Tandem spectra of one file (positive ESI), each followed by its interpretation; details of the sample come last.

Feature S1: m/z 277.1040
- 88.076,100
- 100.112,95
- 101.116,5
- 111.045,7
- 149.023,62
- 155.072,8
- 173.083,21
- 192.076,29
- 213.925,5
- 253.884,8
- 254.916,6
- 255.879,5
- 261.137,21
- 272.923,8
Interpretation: Low-mass fragments fit 100.112 C6H14N+, 88.076 C4H10NO+. No confident formula. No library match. RT = 1.0 min

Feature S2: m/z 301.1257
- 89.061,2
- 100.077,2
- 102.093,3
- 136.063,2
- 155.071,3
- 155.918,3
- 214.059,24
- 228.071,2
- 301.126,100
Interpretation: Ion C13H18N4NaO3+, likely [M+Na]+ of C13H18N4O3; structure open. This ion alone may not settle the call. RT = 1.0 min.
Peak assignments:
- m/z 100.077 C5H10NO+
- m/z 102.093 C5H12NO+
- m/z 214.059 C9H9N3NaO2+ (C4H9NO lost)
- m/z 301.126 precursor

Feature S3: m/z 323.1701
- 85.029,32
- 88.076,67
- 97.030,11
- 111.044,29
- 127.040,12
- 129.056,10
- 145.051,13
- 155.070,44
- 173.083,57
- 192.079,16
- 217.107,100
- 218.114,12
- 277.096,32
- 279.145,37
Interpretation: Ion formula probably C14H27O8+. RT = 1.0 min.
Peak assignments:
- m/z 85.029 C4H5O2+
- m/z 97.030 C5H5O2+
- m/z 111.044 C6H7O2+
- m/z 127.040 C6H7O3+
- m/z 129.056 C6H9O3+
- m/z 145.051 C6H9O4+
- m/z 217.107 C10H17O5+
- m/z 279.145 C12H23O7+ (C2H4O lost)

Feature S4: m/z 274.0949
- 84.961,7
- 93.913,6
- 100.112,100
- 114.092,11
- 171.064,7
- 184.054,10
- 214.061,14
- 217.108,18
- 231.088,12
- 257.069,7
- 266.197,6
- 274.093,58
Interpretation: Mass differences fit HNCO to 231.088. Low-mass fragments fit 100.112 C6H14N+. Candidate ion formulas, none certain: C10H17N3O4P+ (72% of fragment height). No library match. RT = 1.0 min

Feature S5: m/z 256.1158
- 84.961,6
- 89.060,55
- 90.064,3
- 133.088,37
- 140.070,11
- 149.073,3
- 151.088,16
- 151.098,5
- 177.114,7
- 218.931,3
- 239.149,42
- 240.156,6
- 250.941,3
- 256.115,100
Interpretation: Ion C10H19NNaO5+, likely [M+Na]+ of C10H19NO5; structure open. A better scan would help confirm this. RT = 1.0 min.
Peak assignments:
- m/z 89.060 C4H9O2+
- m/z 151.098 C6H15O4+
- m/z 256.115 precursor

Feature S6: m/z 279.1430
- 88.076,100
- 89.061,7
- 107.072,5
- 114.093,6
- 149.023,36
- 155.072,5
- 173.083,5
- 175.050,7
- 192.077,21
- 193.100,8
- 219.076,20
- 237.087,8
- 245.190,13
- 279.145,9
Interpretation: Ion C13H19N4O3+, likely [M+H]+ of C13H18N4O3; structure open. RT = 1.1 min.
Peak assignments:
- m/z 88.076 C4H10NO+
- m/z 107.072 C4H11O3+
- m/z 114.093 C6H12NO+
- m/z 149.023 C8H5O3+
- m/z 173.083 C9H9N4+
- m/z 175.050 C9H7N2O2+
- m/z 192.077 C9H10N3O2+ (C4H9NO lost)
- m/z 219.076 C11H11N2O3+ (C2H8N2 lost)
- m/z 279.145 precursor

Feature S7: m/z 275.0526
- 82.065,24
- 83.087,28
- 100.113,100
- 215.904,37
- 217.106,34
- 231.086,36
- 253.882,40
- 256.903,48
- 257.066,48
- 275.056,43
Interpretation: No confident formula. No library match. RT = 1.1 min

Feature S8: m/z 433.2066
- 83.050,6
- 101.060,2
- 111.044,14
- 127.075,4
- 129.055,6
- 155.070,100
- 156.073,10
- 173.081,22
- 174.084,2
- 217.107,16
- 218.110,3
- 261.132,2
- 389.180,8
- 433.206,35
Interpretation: [M+H]+ of C20H32O10; best candidate, uncertain: 1,4,7,14,17,20-hexaoxacyclohexacosane-8,13,21,26-tetrone, O=C1CCCCC(=O)OCCOCCOC(=O)CCCCC(=O)OCCOCCO1. RT = 1.1 min.
Chance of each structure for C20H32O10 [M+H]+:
- 1,4,7,14,17,20-hexaoxacyclohexacosane-8,13,21,26-tetrone, O=C1CCCCC(=O)OCCOCCOC(=O)CCCCC(=O)OCCOCCO1 0.67
- not listed 0.33
Peak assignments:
- m/z 83.050 C5H7O+
- m/z 111.044 C6H7O2+
- m/z 127.075 C7H11O2+
- m/z 129.055 C6H9O3+
- m/z 173.081 C8H13O4+
- m/z 217.107 C10H17O5+
- m/z 389.180 C18H29O9+ (C2H4O lost)
- m/z 433.206 precursor

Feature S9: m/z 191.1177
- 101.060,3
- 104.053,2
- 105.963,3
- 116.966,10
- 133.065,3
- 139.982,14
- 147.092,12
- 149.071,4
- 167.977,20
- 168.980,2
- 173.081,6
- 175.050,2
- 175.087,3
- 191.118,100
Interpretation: Ion formula probably C11H15N2O+. A better scan would help confirm this. RT = 1.1 min

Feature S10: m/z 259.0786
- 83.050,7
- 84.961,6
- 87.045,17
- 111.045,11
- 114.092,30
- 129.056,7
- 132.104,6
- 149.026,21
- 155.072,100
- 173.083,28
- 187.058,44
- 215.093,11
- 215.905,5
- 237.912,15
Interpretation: Low-mass fragments fit 132.104 C6H14NO2+, 87.045 C4H7O2+. No confident formula. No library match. RT = 1.1 min

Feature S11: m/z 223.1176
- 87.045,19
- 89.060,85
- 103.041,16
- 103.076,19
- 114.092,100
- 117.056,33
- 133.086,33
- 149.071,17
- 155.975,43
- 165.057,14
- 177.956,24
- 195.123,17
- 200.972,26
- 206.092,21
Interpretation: Ion formula C9H19O6+; adduct and structure open. RT = 1.1 min

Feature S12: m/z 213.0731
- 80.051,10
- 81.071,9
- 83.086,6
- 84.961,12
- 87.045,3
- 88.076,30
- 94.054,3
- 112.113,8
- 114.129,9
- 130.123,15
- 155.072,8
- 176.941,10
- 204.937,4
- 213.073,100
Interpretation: Ion formula probably C8H14NaO5+. A better scan would help confirm this. RT = 1.1 min

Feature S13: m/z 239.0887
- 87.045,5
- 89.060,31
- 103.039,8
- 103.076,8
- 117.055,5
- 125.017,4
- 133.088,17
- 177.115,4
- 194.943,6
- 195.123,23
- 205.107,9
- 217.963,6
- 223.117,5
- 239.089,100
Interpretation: [M+Na]+ of C10H16O5; best candidate, uncertain: Lactone G (AA-DEG), O=C1CCCCC(=O)OCCOCCO1. This ion alone may not settle the call. RT = 1.2 min.
Peak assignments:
- m/z 87.045 C4H7O2+
- m/z 89.060 C4H9O2+
- m/z 103.039 C4H7O3+
- m/z 103.076 C5H11O2+
- m/z 117.055 C5H9O3+
- m/z 239.089 precursor

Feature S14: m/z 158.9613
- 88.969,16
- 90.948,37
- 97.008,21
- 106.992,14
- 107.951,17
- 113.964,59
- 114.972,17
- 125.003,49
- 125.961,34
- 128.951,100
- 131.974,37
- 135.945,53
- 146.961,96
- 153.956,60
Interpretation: Likely inorganic or metal-containing ion. RT = 1.2 min

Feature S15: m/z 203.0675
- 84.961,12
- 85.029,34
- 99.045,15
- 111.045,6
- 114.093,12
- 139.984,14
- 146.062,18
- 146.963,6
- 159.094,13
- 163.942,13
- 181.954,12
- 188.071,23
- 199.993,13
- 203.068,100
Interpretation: Low-mass fragments fit 85.029 C4H5O2+. No confident formula. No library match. RT = 1.2 min

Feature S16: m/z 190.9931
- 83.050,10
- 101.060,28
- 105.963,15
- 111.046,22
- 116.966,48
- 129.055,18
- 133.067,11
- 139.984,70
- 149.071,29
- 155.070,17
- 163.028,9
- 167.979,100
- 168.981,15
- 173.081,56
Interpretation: Likely inorganic or metal-containing ion. A better scan would help confirm this. RT = 1.2 min

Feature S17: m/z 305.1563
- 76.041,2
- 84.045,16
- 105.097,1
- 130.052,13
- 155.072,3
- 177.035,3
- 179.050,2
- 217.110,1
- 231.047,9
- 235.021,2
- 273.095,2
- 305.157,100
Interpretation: Ion formula probably C12H26NaO7+. A better scan would help confirm this. RT = 1.2 min

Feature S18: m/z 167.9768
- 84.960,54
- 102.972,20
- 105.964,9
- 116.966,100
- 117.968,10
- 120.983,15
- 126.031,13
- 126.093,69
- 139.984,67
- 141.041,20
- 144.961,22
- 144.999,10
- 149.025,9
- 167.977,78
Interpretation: Likely inorganic or metal-containing ion. RT = 1.2 min

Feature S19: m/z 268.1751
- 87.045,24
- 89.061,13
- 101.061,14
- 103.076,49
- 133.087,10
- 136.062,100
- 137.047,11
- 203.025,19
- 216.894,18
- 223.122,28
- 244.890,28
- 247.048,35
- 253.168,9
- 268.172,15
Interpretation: Ion formula C11H26NO6+; adduct and structure open. A better scan would help confirm this. RT = 1.3 min.
Peak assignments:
- m/z 87.045 C4H7O2+
- m/z 89.061 C4H9O2+
- m/z 101.061 C5H9O2+
- m/z 103.076 C5H11O2+

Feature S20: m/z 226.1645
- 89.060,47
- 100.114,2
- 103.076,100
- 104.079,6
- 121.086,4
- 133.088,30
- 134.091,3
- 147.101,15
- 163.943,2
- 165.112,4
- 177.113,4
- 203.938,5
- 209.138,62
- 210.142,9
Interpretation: Likely COCCOCCOCCOCCO (C9H20O5, [M+NH4]+). Class: Organooxygen compounds. RT = 1.3 min.
Chance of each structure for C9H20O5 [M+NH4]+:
- COCCOCCOCCOCCO 0.81
- not listed 0.19
Peak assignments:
- m/z 89.060 C4H9O2+
- m/z 103.076 C5H11O2+ (*CCOCCOC)
- m/z 121.086 C5H13O3+
- m/z 147.101 C7H15O3+ (*CCOCCOCCOC)
- m/z 165.112 C7H17O4+ (C2H7NO lost)
- m/z 209.138 C9H21O5+ (NH3 lost)

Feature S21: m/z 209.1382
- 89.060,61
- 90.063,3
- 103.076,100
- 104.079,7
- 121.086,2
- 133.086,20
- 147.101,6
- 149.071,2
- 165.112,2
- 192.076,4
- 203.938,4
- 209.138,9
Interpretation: Tentatively COCCOCCOCCOCCO or a related isomer (C9H20O5, [M+H]+). RT = 1.3 min.
Chance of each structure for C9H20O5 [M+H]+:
- COCCOCCOCCOCCO 0.49
- not listed 0.51
Peak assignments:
- m/z 89.060 C4H9O2+
- m/z 103.076 C5H11O2+
- m/z 147.101 C7H15O3+ (C2H6O2 lost)
- m/z 209.138 precursor

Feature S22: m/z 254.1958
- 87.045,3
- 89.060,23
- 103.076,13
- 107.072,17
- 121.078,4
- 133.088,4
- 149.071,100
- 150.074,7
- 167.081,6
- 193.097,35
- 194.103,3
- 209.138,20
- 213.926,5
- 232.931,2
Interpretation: Ion formula probably C11H28NO5+. A better scan would help confirm this. Some main peaks are unassigned, so the spectrum may be mixed. RT = 1.3 min

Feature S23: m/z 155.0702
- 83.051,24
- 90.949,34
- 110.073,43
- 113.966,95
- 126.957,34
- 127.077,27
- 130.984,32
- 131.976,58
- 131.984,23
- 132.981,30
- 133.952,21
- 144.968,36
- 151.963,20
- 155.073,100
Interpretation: Low-mass fragments fit 83.051 C5H7O+. No confident formula. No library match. RT = 1.3 min

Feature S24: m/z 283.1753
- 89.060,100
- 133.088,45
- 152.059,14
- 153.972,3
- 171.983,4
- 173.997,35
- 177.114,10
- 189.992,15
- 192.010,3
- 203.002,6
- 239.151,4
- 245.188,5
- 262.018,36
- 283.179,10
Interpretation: Tentatively Hexaethylene glycol, OCCOCCOCCOCCOCCOCCO or a related isomer (C12H26O7, [M+H]+). RT = 1.4 min.
Chance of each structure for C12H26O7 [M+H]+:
- Hexaethylene glycol, OCCOCCOCCOCCOCCOCCO 0.40
- not listed 0.60
Peak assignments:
- m/z 89.060 C4H9O2+
- m/z 177.114 C8H17O4+
- m/z 239.151 C10H23O6+ (C2H4O lost)
- m/z 283.179 precursor

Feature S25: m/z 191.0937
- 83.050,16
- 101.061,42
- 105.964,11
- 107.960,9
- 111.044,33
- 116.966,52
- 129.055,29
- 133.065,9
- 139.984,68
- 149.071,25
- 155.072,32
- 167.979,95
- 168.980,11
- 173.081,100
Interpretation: Low-mass fragments fit 101.061 C5H9O2+. No confident formula. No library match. RT = 1.4 min

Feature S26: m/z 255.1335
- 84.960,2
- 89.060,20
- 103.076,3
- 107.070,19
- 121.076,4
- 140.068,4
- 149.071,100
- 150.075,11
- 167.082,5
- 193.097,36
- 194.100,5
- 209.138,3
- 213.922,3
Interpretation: Tentatively Cc1ccc(NC(=O)OCCOCCO)cc1N or a related isomer (C12H18N2O4, [M+H]+). RT = 1.4 min.
Chance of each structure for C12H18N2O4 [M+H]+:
- Cc1ccc(NC(=O)OCCOCCO)cc1N 0.39
- Cc1ccc(N)cc1NC(=O)OCCOCCO 0.21
- Cc1c(N)cccc1NC(=O)OCCOCCO 0.15
- not listed 0.25
Peak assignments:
- m/z 89.060 C4H9O2+
- m/z 107.070 C4H11O3+
- m/z 149.071 C8H9N2O+
- m/z 167.082 C8H11N2O2+ (C4H8O2 lost)
- m/z 193.097 C10H13N2O2+ (C2H6O2 lost)

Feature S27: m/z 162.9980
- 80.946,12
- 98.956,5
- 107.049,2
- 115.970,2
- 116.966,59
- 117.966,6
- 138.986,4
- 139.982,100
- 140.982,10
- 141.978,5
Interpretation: Likely inorganic or metal-containing ion. RT = 1.4 min

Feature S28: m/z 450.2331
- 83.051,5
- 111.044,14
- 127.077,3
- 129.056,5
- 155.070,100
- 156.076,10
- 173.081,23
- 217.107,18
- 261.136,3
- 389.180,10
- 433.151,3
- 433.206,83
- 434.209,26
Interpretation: Likely 1,4,7,14,17,20-hexaoxacyclohexacosane-8,13,21,26-tetrone, O=C1CCCCC(=O)OCCOCCOC(=O)CCCCC(=O)OCCOCCO1 (C20H32O10, [M+NH4]+). RT = 1.4 min.
Chance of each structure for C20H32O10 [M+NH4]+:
- 1,4,7,14,17,20-hexaoxacyclohexacosane-8,13,21,26-tetrone, O=C1CCCCC(=O)OCCOCCOC(=O)CCCCC(=O)OCCOCCO1 0.74
- not listed 0.26
Peak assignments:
- m/z 83.051 C5H7O+
- m/z 111.044 C6H7O2+
- m/z 129.056 C6H9O3+
- m/z 173.081 C8H13O4+
- m/z 217.107 C10H17O5+
- m/z 389.180 C18H29O9+ (C2H7NO lost)
- m/z 433.206 C20H33O10+ (NH3 lost)

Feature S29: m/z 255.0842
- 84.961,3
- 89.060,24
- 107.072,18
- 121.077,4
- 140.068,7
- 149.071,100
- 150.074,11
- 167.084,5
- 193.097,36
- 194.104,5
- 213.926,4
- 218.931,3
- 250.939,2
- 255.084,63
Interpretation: Ion formula probably C10H16NaO6+. This ion alone may not settle the call. Some main peaks are unassigned, so the spectrum may be mixed. RT = 1.4 min

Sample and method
Species: Homo sapiens
Acquired on: Q Exactive
Study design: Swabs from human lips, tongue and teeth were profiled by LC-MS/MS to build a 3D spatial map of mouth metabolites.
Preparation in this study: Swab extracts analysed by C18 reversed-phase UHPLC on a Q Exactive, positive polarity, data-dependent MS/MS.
Material: mouth swab
Method: C18 RP-UHPLC, Q Exactive, positive mode
Data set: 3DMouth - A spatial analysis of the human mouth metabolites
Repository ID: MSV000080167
